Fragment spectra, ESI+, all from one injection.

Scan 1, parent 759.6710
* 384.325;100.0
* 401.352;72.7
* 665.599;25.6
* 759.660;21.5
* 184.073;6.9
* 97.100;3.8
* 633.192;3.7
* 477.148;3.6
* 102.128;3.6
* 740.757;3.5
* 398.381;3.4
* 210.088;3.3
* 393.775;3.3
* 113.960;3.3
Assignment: Formula candidates: C44H92N2O5P+ (66% of fragment height). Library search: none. Elutes at 31.5 min.

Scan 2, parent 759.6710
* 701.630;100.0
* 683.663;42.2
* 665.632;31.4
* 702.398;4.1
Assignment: Formula candidates: C44H92N2O5P+ (83% of fragment height). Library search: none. Elutes at 31.5 min.

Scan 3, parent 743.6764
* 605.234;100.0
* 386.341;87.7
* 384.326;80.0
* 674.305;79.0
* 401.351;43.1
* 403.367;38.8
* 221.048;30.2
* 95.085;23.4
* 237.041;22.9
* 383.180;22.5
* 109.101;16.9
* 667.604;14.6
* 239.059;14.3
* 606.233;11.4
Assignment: By mass alone: 109.101 C8H13+, 95.085 C7H11+. Formula: undetermined. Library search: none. Elutes at 31.6 min.

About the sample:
Source given for the study: soil microbial community
Instrument: LTQ Orbitrap Velos Pro
Study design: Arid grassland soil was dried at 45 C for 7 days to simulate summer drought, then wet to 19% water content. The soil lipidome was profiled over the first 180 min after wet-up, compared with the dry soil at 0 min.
Material: arid grassland soil
Treatment: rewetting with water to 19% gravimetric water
Time: 90 min after wet-up
Method: LC-MS/MS positive mode, reversed-phase lipidomics
Title: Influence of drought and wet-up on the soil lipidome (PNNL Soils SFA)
Tags: soil lipidomics, drought, wet-up
